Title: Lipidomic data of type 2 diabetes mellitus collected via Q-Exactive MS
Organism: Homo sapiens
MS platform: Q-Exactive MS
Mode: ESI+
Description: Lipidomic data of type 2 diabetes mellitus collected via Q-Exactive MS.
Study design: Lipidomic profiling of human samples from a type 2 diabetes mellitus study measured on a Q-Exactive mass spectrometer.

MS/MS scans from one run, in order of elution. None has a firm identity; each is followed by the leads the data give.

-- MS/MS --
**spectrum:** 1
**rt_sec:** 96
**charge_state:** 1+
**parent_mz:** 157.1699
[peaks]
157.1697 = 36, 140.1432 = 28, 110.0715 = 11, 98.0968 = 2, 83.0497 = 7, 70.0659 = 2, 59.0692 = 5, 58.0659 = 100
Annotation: [M+H]+ of C9H20N2; best candidate, uncertain: 4-Amino-2,2,6,6-tetramethylpyridine, CC1(C)CC(N)CC(C)(C)N1. Confidence 0.52.
Candidates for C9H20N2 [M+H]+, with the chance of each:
  4-Amino-2,2,6,6-tetramethylpyridine, CC1(C)CC(N)CC(C)(C)N1 (0.52)
  none of these (0.48)
Peak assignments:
  157.1697 = precursor
  140.1432 = C9H18N+ (NH3 lost)
  58.0659 = C3H8N+ (C6H13N lost)

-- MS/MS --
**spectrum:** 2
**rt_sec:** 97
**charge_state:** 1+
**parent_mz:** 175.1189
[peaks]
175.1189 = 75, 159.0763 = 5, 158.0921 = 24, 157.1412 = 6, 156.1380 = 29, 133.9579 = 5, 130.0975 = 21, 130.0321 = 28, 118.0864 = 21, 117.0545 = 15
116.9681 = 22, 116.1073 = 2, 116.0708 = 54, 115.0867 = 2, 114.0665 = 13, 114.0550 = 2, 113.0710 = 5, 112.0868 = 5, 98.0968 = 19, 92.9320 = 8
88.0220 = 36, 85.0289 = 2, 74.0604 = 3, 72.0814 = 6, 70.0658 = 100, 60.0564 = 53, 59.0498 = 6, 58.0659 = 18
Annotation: [M+H]+ of C6H14N4O2; best candidate, uncertain: Arginine, NC(N)=NCCCC(N)C(=O)O. Likely class: Carboxylic acids and derivatives. Confidence 0.66.
Candidates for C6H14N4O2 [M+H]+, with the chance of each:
  Arginine, NC(N)=NCCCC(N)C(=O)O (0.66)
  none of these (0.34)
Peak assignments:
  175.1189 = precursor
  158.0921 = C6H12N3O2+ (NH3 lost)
  130.0975 = C5H12N3O+ (CH3NO lost)
  118.0864 = C5H12NO2+ (CH3N3 lost)
  116.0708 = C5H10NO2+ (CH5N3 lost)
  114.0665 = C4H8N3O+ (C2H7NO lost)
  113.0710 = C5H9N2O+ (CH6N2O lost)
  112.0868 = C5H10N3+ (CH5NO2 lost)
  72.0814 = C4H10N+
  70.0658 = C4H8N+
  59.0498 = C3H7O+
  58.0659 = C3H8N+

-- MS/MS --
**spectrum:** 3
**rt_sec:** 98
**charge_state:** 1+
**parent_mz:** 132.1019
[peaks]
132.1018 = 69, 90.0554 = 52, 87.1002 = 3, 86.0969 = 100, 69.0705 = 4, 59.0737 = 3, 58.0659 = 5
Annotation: [M+H]+ of C6H13NO2; a weak lead is Leucine, CC(C)CC(N)C(=O)O or something close to it. Confidence 0.55.
Candidates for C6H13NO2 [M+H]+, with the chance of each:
  Leucine, CC(C)CC(N)C(=O)O (0.55)
  Isoleucine, CCC(C)C(N)C(=O)O (0.06)
  none of these (0.39)
Peak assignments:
  132.1018 = precursor
  90.0554 = C3H8NO2+ (C3H6 lost)
  86.0969 = C5H12N+ (CH2O2 lost)
  69.0705 = C5H9+ (CH5NO2 lost)
  58.0659 = C3H8N+ (C3H6O2 lost)

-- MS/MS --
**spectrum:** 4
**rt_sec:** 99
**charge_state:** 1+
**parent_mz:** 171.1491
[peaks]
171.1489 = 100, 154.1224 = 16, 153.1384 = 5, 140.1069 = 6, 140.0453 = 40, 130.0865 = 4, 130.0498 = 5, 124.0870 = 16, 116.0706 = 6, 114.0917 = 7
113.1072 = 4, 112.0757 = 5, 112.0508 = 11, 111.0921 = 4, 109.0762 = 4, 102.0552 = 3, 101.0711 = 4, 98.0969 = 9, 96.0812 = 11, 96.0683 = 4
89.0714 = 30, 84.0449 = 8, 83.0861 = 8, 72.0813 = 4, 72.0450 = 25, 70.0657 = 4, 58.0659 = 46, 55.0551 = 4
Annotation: Likely formula C9H18N2O ([M+H]+, ion C9H19N2O+). Confidence 0.78.
Candidates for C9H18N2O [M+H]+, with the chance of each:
  6-amino-N-cyclopropylhexanamide, NCCCCCC(=O)NC1CC1 (0.21)
  none of these (0.79)
Peak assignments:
  171.1489 = precursor
  154.1224 = C9H16NO+ (NH3 lost)
  153.1384 = C9H17N2+ (H2O lost)
  140.1069 = C8H14NO+ (CH5N lost)
  114.0917 = C6H12NO+ (C3H7N lost)
  113.1072 = C6H13N2+ (C3H6O lost)
  112.0757 = C6H10NO+ (C3H9N lost)
  111.0921 = C6H11N2+ (C3H8O lost)
  109.0762 = C6H9N2+ (C3H10O lost)
  101.0711 = C4H9N2O+ (C5H10 lost)
  98.0969 = C6H12N+ (C3H7NO lost)
  96.0812 = C6H10N+ (C3H9NO lost)
  89.0714 = C3H9N2O+ (C6H10 lost)
  84.0449 = C4H6NO+ (C5H13N lost)
  83.0861 = C6H11+ (C3H8N2O lost)
  72.0813 = C4H10N+ (C5H9NO lost)
  72.0450 = C3H6NO+ (C6H13N lost)
  70.0657 = C4H8N+
  58.0659 = C3H8N+
  55.0551 = C4H7+

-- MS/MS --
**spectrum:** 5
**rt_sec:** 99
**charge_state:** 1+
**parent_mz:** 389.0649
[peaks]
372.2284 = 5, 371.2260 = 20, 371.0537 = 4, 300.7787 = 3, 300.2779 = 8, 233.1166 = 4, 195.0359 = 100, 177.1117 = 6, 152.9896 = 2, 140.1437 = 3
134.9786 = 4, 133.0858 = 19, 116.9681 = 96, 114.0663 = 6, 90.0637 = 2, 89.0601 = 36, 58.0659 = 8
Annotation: Possibly a dimer of the ion at 195.0359. Fragments with one fitting formula: 133.0858 C6H13O3+, 114.0663 C4H8N3O+, 89.0601 C4H9O2+.

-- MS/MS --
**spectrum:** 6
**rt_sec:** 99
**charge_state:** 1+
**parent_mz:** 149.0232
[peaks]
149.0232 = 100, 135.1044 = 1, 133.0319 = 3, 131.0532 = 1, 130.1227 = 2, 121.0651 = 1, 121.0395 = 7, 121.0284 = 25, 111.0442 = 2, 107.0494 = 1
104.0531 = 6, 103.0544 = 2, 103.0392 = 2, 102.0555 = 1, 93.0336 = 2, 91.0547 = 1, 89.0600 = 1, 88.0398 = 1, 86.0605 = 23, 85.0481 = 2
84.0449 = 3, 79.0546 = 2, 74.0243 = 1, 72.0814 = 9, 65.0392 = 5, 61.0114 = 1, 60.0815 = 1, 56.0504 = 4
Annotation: The ion is C8H5O3+.

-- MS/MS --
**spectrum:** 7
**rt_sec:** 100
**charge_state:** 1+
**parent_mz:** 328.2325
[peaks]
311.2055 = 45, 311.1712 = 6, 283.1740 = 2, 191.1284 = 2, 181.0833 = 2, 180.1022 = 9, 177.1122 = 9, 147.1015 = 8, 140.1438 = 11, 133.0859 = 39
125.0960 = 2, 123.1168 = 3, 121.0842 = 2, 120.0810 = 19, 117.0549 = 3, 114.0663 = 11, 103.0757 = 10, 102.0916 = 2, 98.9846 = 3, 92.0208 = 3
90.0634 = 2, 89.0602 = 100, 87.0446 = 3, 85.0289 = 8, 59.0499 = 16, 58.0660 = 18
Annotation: Likely formula C14H30O7 ([M+NH4]+, ion C14H34NO7+). Confidence 0.90.
Candidates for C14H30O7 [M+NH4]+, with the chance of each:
  COCCOCCOCCOCCOCCOCCOC (0.10)
  none of these (0.90)
Peak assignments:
  180.1022 = C10H14NO2+
  177.1122 = C8H17O4+
  147.1015 = C7H15O3+
  133.0859 = C6H13O3+
  103.0757 = C5H11O2+
  89.0602 = C4H9O2+
  85.0289 = C4H5O2+
  59.0499 = C3H7O+

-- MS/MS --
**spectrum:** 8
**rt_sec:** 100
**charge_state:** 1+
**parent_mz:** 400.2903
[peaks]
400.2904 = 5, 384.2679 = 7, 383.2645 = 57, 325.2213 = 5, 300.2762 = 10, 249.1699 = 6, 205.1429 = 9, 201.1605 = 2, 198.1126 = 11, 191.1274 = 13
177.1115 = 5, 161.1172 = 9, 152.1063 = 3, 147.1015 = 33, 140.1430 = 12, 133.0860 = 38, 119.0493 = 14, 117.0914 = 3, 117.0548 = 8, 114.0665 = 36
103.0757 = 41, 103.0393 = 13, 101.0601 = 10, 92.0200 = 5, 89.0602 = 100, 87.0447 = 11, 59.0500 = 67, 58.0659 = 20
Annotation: Likely formula C18H38O8 ([M+NH4]+, ion C18H42NO8+). Confidence 0.79.
Peak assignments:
  400.2904 = precursor
  383.2645 = C18H39O8+ (NH3 lost)
  198.1126 = C10H16NO3+
  191.1274 = C9H19O4+
  161.1172 = C8H17O3+
  147.1015 = C7H15O3+
  133.0860 = C6H13O3+
  119.0493 = C8H7O+
  117.0548 = C5H9O3+
  103.0757 = C5H11O2+
  103.0393 = C4H7O3+
  101.0601 = C5H9O2+
  89.0602 = C4H9O2+
  87.0447 = C4H7O2+
  59.0500 = C3H7O+

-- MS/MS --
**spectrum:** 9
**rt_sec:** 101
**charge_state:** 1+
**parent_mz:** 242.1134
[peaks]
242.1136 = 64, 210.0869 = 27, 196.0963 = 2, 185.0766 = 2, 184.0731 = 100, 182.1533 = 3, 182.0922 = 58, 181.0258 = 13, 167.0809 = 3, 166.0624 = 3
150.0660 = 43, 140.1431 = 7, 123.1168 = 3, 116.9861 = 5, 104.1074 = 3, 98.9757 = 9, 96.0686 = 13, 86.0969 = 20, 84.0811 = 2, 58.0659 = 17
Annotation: Mass differences fit CH4O to 210.0869, C2H4O2 to 182.0922. Fragments with one fitting formula: 150.0660 C7H8N3O+, 86.0969 C5H12N+.

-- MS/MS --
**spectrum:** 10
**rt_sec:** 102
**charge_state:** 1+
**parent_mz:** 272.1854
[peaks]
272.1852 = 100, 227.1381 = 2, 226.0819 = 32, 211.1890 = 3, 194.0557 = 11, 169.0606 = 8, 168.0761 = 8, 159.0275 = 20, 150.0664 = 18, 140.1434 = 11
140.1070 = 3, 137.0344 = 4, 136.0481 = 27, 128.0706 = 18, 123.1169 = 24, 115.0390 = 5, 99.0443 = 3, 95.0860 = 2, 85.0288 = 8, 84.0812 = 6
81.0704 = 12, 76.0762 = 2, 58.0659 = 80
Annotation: Likely formula C14H25NO4 ([M+H]+, ion C14H26NO4+). Likely class: Fatty Acyls. Confidence 0.86.
Candidates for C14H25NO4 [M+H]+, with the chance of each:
  CC1(C)CC(OC(=O)CCCC(=O)O)CC(C)(C)N1 (0.44)
  COC(=O)CCC(=O)OC1CC(C)(C)NC(C)(C)C1 (0.16)
  CC(CC(=O)OC1CC(C)(C)NC(C)(C)C1)C(=O)O (0.06)
  none of these (0.34)
Peak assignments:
  272.1852 = precursor
  140.1434 = C9H18N+
  128.0706 = C6H10NO2+
  123.1169 = C9H15+
  115.0390 = C5H7O3+
  99.0443 = C5H7O2+
  85.0288 = C4H5O2+
  84.0812 = C5H10N+
  81.0704 = C6H9+
  58.0659 = C3H8N+

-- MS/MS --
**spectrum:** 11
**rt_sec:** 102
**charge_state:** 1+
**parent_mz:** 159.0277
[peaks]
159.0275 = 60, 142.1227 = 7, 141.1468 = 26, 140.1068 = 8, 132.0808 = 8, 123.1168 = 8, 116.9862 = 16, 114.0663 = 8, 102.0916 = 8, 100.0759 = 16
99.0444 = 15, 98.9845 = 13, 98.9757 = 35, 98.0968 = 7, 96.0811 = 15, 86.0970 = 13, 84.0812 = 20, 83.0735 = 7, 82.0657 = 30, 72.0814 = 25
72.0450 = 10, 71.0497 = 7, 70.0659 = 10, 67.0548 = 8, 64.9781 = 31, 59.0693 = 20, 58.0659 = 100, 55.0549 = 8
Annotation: Fragments with one fitting formula: 99.0444 C5H7O2+, 71.0497 C4H7O+, 55.0549 C4H7+.

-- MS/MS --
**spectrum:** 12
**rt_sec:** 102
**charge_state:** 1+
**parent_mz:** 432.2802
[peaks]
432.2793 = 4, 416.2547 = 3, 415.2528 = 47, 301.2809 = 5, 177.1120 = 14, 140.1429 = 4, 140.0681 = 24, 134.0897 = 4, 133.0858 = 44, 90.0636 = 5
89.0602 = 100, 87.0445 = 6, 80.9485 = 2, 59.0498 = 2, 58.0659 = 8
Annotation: [M+NH4]+ of C18H38O10; best candidate, uncertain: Nonaethylene glycol, OCCOCCOCCOCCOCCOCCOCCOCCOCCO. Confidence 0.67.
Candidates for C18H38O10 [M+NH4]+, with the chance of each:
  Nonaethylene glycol, OCCOCCOCCOCCOCCOCCOCCOCCOCCO (0.67)
  none of these (0.33)
Peak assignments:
  432.2793 = precursor
  177.1120 = C8H17O4+
  133.0858 = C6H13O3+
  89.0602 = C4H9O2+
  87.0445 = C4H7O2+

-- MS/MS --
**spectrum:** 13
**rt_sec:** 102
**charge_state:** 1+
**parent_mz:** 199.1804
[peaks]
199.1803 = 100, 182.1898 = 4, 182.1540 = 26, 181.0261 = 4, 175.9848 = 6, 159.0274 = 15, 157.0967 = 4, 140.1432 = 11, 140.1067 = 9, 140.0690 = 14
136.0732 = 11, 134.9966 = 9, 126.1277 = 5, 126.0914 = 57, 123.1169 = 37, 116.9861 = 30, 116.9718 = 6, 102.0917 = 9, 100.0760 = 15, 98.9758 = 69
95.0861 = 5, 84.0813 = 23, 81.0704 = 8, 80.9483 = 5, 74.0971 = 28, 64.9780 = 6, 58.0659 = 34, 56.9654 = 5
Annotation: Likely formula C11H22N2O ([M+H]+, ion C11H23N2O+). Confidence 0.83.
Candidates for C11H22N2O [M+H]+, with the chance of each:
  N-(2,2,6,6-tetramethylpiperidin-4-yl)acetamide, CC(=O)NC1CC(C)(C)NC(C)(C)C1 (0.41)
  none of these (0.59)
Peak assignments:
  199.1803 = precursor
  182.1540 = C11H20NO+ (NH3 lost)
  140.1432 = C9H18N+ (C2H5NO lost)
  140.1067 = C8H14NO+ (C3H9N lost)
  126.1277 = C8H16N+ (C3H7NO lost)
  126.0914 = C7H12NO+ (C4H11N lost)
  123.1169 = C9H15+ (C2H8N2O lost)
  102.0917 = C5H12NO+ (C6H11N lost)
  100.0760 = C5H10NO+ (C6H13N lost)
  95.0861 = C7H11+
  84.0813 = C5H10N+
  81.0704 = C6H9+
  74.0971 = C4H12N+
  58.0659 = C3H8N+

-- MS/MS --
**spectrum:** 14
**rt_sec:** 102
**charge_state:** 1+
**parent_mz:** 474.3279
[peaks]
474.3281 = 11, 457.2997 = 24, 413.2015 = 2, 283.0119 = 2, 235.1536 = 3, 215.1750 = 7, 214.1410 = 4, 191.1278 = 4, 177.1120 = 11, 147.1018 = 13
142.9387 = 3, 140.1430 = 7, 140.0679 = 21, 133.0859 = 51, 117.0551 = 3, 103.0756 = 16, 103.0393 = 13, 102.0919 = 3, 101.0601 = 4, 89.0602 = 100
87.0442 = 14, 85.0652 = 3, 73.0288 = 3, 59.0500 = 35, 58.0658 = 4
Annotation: Likely formula C21H44O10 ([M+NH4]+, ion C21H48NO10+). Confidence 0.77.
Peak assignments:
  474.3281 = precursor
  177.1120 = C8H17O4+
  147.1018 = C7H15O3+
  133.0859 = C6H13O3+
  103.0756 = C5H11O2+
  103.0393 = C4H7O3+
  89.0602 = C4H9O2+
  87.0442 = C4H7O2+
  59.0500 = C3H7O+

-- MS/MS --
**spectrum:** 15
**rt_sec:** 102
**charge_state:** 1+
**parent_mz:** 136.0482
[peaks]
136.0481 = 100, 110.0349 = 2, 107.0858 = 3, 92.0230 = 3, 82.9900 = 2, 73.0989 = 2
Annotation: Best ion formula, uncertain: C4H7N3NaO+.

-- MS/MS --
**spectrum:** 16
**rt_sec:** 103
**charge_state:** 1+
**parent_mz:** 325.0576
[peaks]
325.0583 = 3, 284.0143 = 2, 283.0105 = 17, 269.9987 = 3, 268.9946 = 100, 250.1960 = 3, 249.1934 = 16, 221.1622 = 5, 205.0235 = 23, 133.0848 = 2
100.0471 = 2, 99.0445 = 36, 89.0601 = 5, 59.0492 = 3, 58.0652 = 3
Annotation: Mass differences fit C3H6 to 283.0105. Fragments with one fitting formula: 99.0445 C5H7O2+, 89.0601 C4H9O2+.

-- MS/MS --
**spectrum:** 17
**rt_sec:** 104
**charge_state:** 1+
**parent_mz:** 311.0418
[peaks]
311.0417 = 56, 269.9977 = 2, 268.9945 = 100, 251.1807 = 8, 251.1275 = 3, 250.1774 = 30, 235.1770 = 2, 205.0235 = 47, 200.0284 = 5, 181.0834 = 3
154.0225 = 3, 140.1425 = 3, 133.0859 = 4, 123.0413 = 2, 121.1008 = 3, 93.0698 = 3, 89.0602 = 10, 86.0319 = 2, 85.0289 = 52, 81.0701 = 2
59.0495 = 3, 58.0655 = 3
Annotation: Fragments with one fitting formula: 89.0602 C4H9O2+, 85.0289 C4H5O2+.

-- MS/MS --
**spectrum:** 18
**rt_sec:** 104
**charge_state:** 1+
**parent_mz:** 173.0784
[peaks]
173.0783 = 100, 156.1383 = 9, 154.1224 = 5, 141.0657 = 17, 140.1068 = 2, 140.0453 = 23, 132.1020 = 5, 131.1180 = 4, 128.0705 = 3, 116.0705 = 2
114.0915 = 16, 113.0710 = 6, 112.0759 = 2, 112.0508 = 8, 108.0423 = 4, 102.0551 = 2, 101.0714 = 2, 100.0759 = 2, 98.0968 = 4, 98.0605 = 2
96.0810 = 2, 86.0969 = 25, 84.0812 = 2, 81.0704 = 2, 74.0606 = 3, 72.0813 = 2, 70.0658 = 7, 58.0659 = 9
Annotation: Fragments with one fitting formula: 141.0657 C6H9N2O2+, 128.0705 C6H10NO2+, 116.0705 C5H10NO2+, 113.0710 C5H9N2O+, 112.0508 C4H6N3O+, 102.0551 C4H8NO2+, 101.0714 C4H9N2O+, 100.0759 C5H10NO+, 98.0605 C5H8NO+, 96.0810 C6H10N+.

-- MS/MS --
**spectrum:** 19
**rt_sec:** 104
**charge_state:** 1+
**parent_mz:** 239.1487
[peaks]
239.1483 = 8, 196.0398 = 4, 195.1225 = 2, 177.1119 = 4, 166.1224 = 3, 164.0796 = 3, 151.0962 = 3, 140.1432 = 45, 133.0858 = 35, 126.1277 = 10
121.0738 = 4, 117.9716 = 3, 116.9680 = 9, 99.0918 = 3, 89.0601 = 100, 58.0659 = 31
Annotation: [M+H]+ of C10H22O6; a weak lead is pentaethylene glycol, OCCOCCOCCOCCOCCO or something close to it. Confidence 0.51.
Candidates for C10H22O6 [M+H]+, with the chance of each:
  pentaethylene glycol, OCCOCCOCCOCCOCCO (0.44)
  none of these (0.56)
Peak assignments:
  239.1483 = precursor
  177.1119 = C8H17O4+ (C2H6O2 lost)
  133.0858 = C6H13O3+
  89.0601 = C4H9O2+
